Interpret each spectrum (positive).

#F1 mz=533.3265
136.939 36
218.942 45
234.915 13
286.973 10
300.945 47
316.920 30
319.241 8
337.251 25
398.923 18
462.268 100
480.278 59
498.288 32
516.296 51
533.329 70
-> Tentatively Taurocholic acid, CC(CCC(=O)NCCS(=O)(=O)O)C1CCC2C3C(O)CC4CC(O)CCC4(C)C3CC(O)C12C or a related isomer (C26H45NO7S, [M+NH4]+). It comes off at 23 s.
Peak formulas, by exact mass: 462.268: C26H40NO4S+ (H9NO3 lost); 480.278: C26H42NO5S+ (2 H2O + NH3 lost); 498.288: C26H44NO6S+ (H2O + NH3 lost); 516.296: C26H46NO7S+ (NH3 lost); 533.329: C26H49N2O7S+ (precursor)

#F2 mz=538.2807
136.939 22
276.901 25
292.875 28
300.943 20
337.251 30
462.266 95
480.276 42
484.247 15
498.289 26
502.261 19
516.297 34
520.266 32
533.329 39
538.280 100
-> Likely Taurocholic acid, CC(CCC(=O)NCCS(=O)(=O)O)C1CCC2C3C(O)CC4CC(O)CCC4(C)C3CC(O)C12C or a close isomer (C26H45NO7S, [M+Na]+). It comes off at 23 s.

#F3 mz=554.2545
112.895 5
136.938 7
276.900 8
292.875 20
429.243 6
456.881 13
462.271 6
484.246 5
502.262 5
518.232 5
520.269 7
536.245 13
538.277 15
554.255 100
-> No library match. No confident formula. Losses from the precursor: H2O to 536.245, H2S to 520.269, 2 H2O to 518.232. It comes off at 23 s.

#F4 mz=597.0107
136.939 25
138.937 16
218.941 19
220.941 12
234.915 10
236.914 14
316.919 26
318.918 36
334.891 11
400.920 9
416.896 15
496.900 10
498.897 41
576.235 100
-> Reads as inorganic or metal-containing ion. It comes off at 24 s.

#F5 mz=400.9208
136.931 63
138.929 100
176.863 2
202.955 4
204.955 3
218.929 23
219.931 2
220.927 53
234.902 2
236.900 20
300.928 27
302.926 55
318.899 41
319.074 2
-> Reads as inorganic or metal-containing ion. This scan alone may not settle the call. It comes off at 24 s.

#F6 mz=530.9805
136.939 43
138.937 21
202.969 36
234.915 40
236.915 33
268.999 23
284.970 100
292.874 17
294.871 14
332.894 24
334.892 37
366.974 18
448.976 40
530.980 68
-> Reads as inorganic or metal-containing ion. It comes off at 25 s.

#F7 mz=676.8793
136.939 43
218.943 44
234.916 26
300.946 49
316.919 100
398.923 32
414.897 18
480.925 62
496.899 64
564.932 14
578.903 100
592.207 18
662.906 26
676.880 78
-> Reads as inorganic or metal-containing ion. It comes off at 26 s.

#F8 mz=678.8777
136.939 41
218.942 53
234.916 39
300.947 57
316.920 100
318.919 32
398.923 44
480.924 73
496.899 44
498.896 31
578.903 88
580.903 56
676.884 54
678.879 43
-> Reads as inorganic or metal-containing ion. It comes off at 26 s.

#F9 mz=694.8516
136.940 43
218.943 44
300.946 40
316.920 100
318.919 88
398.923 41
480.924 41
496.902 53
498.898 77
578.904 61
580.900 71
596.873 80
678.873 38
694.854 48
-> Reads as inorganic or metal-containing ion. It comes off at 26 s.

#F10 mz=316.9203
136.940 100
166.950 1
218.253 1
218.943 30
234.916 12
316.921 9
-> Likely salt cluster ion: C4H9O8PNaK2+. It comes off at 27 s.

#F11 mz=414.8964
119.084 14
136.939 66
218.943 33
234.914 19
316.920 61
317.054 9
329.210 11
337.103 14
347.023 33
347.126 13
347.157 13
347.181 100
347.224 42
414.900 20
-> Reads as inorganic or metal-containing ion. This scan alone may not settle the call. It comes off at 28 s.

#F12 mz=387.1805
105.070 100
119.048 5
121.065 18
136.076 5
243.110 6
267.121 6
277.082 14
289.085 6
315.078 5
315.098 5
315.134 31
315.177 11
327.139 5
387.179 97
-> Tentatively Cc1ccc(C2OC3COC(c4ccc(C)cc4)OC3C(C(O)CO)O2)cc1 (C22H26O6, [M+H]+). This scan alone may not settle the call. It comes off at 30 s.
Peak formulas, by exact mass: 105.070: C8H9+; 119.048: C8H7O+; 121.065: C8H9O+; 267.121: C14H19O5+; 289.085: C19H13O3+ (C3H14O3 lost); 387.179: C22H27O6+ (precursor)
Candidates for C22H26O6 [M+H]+, with the chance of each: Cc1ccc(C2OC3COC(c4ccc(C)cc4)OC3C(C(O)CO)O2)cc1: 0.53; something else: 0.47

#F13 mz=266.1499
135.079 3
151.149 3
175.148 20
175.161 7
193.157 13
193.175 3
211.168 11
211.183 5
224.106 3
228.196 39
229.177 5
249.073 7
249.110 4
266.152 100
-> Ion formula probably C13H25KNO2+. Another ion of the same compound would help confirm this. It comes off at 32 s.

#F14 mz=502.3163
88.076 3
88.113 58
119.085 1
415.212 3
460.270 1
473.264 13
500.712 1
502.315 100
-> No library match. Candidate ion formulas, none certain: C29H44NO6+, score 0.29. Fragments with one fitting formula: 88.113 C5H14N+. It comes off at 36 s.

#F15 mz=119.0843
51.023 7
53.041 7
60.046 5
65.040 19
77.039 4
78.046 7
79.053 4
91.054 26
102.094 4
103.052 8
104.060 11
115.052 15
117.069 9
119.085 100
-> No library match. No confident formula. Losses from the precursor: C2H4 to 91.054. Fragments with one fitting formula: 117.069 C9H9+, 77.039 C6H5+, 51.023 C4H3+. It comes off at 45 s.

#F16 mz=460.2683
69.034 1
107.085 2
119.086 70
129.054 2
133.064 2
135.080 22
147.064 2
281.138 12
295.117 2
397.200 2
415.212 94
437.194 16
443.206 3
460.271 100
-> Ion formula probably C26H38NO6+. It comes off at 45 s.
Peak formulas, by exact mass: 119.086: C9H11+; 135.080: C9H11O+; 281.138: C15H21O5+; 415.212: C24H31O6+ (C2H7N lost); 460.271: C26H38NO6+ (precursor)

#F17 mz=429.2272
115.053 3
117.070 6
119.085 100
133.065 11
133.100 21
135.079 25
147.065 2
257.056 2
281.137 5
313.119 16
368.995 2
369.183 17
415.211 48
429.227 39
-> Ion formula probably C25H33O6+. It comes off at 48 s.
Peak formulas, by exact mass: 117.070: C9H9+; 119.085: C9H11+; 133.065: C9H9O+; 133.100: C10H13+; 135.079: C9H11O+; 281.137: C15H21O5+; 415.211: C24H31O6+ (CH2 lost); 429.227: C25H33O6+ (precursor)
Candidates for C25H32O6 [M+H]+, with the chance of each: Cc1ccc(C2OC3COC(c4ccc(C(C)C)cc4)OC3C(C(O)CO)O2)cc1C: 0.09; Cc1ccc(C2OCC3OC(c4ccc(C(C)C)cc4)OC(C(O)CO)C3O2)cc1C: 0.05; something else: 0.86

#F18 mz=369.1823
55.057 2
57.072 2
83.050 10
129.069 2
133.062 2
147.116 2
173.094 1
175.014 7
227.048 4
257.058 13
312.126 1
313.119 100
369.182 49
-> Ion formula probably C21H25N2O4+. It comes off at 50 s.
Peak formulas, by exact mass: 83.050: C5H7O+; 313.119: C17H17N2O4+ (C4H8 lost); 369.182: C21H25N2O4+ (precursor)

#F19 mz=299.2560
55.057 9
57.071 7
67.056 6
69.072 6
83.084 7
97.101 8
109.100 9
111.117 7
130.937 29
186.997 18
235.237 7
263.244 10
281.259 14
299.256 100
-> Ion formula C18H35O3+; adduct and structure open. This scan alone may not settle the call. It comes off at 57 s.

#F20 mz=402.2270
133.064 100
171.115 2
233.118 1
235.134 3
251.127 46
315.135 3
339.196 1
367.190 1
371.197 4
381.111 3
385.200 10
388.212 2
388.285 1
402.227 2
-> Ion formula probably C23H32NO5+. It comes off at 58 s.
Peak formulas, by exact mass: 133.064: C9H9O+; 251.127: C14H19O4+; 385.200: C23H29O5+ (NH3 lost); 402.227: C23H32NO5+ (precursor)

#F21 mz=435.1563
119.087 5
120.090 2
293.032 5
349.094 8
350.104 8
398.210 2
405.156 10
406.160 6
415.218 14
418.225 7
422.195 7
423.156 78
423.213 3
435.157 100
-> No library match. Candidate ion formulas, none certain: C24H23N2O6+, score 0.10. It comes off at 58 s.

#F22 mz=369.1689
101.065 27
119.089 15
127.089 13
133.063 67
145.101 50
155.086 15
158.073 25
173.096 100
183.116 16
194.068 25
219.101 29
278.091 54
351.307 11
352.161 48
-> Ion formula probably C20H26NaO5+. This scan alone may not settle the call. It comes off at 60 s.
Peak formulas, by exact mass: 133.063: C7H10NaO+; 145.101: C11H13+; 155.086: C12H11+; 158.073: C11H10O+•; 173.096: C12H13O+; 183.116: C14H15+; 219.101: C13H15O3+

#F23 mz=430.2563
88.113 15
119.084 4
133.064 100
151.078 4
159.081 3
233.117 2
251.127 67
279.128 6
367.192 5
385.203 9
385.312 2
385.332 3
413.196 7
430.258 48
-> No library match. Candidate ion formulas, none certain: C25H36NO5+, score 0.13. Fragments with one fitting formula: 88.113 C5H14N+. It comes off at 60 s.

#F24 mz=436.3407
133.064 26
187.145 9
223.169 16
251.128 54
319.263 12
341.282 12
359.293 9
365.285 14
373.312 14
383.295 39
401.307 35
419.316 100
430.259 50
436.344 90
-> Ion formula probably C26H46NO4+. This scan alone may not settle the call. It comes off at 60 s.
Peak formulas, by exact mass: 133.064: C9H9O+; 223.169: C14H23O2+; 251.128: C14H19O4+; 319.263: C21H35O2+; 341.282: C24H37O+ (C2H9NO3 lost); 359.293: C24H39O2+ (C2H7NO2 lost); 365.285: C26H37O+ (H9NO3 lost); 373.312: C25H41O2+ (CH5NO2 lost); 383.295: C26H39O2+ (2 H2O + NH3 lost); 401.307: C26H41O3+ (H2O + NH3 lost); 419.316: C26H43O4+ (NH3 lost); 436.344: C26H46NO4+ (precursor)

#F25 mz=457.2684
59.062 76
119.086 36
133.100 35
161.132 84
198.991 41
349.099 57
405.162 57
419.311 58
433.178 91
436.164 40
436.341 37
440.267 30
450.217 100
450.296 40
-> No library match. No confident formula. Fragments with one fitting formula: 161.132 C12H17+, 119.086 C9H11+. It comes off at 61 s.

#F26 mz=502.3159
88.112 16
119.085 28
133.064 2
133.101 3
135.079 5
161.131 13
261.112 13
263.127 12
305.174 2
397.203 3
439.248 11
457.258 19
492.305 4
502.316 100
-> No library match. Candidate ion formulas, none certain: C29H44NO6+, score 0.88. Assuming C29H44NO6+: fragments: 457.258 C27H37O6+, 439.248 C27H35O5+, 305.174 C18H25O4+, 263.127 C15H19O4+, 261.112 C15H17O4+, 161.131 C12H17+, 135.079 C9H11O+, 133.101 C10H13+, 133.064 C9H9O+, 119.085 C9H11+, 88.112 C5H14N+. Losses from the precursor: C2H7N to 457.258. It comes off at 61 s.

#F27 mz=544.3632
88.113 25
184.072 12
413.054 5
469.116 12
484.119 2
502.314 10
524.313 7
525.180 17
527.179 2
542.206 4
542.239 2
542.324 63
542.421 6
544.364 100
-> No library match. No confident formula. Losses from the precursor: C3H6 to 502.314. Fragments with one fitting formula: 88.113 C5H14N+. It comes off at 62 s.

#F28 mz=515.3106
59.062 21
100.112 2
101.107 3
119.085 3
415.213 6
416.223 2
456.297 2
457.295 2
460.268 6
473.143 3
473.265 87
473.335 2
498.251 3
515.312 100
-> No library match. Candidate ion formulas, none certain: C29H43N2O6+, score 0.33. Losses from the precursor: C3H6 to 473.265. It comes off at 64 s.

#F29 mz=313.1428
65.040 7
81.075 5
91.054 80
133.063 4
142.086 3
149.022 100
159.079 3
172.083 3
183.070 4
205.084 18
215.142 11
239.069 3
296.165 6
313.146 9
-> Likely Benzyl butyl phthalate, CCCCOC(=O)c1ccccc1C(=O)OCc1ccccc1 or a close isomer (C19H20O4, [M+H]+). Likely class: Benzene and substituted derivatives. It comes off at 65 s.
Peak formulas, by exact mass: 91.054: C7H7+; 149.022: C8H5O3+; 215.142: C15H19O+ (C4H2O3 lost); 313.146: C19H21O4+ (precursor)
Candidates for C19H20O4 [M+H]+, with the chance of each: Benzyl butyl phthalate, CCCCOC(=O)c1ccccc1C(=O)OCc1ccccc1: 0.44; something else: 0.56

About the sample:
Organism: Mus musculus
Study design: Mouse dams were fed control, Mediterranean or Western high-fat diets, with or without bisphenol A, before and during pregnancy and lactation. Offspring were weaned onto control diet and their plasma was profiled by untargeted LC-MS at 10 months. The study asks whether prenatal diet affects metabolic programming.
Treatment: maternal Mediterranean diet plus BPA
Time: 10 months
Material: plasma
Dataset: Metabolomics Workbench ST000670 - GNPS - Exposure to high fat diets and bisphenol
